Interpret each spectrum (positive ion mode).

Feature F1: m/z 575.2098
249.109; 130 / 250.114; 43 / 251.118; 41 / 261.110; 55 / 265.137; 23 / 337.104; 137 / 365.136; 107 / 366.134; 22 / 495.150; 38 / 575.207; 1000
Likely Lyoniside, COc1cc(C2c3c(cc(OC)c(O)c3OC)CC(CO)C2COC2OCC(O)C(O)C2O)cc(OC)c1O or a close isomer (C27H36O12, [M+Na]+). (p = 0.87). It comes off at 3.3 min.
Structure candidates for C27H36O12 [M+Na]+, most likely first: Lyoniside, COc1cc(C2c3c(cc(OC)c(O)c3OC)CC(CO)C2COC2OCC(O)C(O)C2O)cc(OC)c1O 42%; none of these 58%
Fragment ions: 575.207: precursor; 495.150: C23H27O12+; 365.136: C20H22NaO5+; 337.104: C18H18NaO5+; 249.109: C12H18NaO4+

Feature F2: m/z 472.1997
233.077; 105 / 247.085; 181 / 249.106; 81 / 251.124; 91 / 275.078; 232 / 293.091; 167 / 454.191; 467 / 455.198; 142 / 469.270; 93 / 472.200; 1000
Mass differences fit H2O to 454.191. No formula scored well. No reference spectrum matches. It comes off at 3.3 min.

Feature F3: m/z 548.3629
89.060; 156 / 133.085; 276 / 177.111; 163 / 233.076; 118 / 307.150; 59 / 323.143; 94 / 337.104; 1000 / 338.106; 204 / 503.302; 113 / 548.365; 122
Ion formula C24H54NO12+; adduct and structure open. This scan alone may not settle the call. Some main peaks are unassigned, so the spectrum may be mixed. It comes off at 3.2 min.

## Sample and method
Species: Homo sapiens
MS platform: maXis
Study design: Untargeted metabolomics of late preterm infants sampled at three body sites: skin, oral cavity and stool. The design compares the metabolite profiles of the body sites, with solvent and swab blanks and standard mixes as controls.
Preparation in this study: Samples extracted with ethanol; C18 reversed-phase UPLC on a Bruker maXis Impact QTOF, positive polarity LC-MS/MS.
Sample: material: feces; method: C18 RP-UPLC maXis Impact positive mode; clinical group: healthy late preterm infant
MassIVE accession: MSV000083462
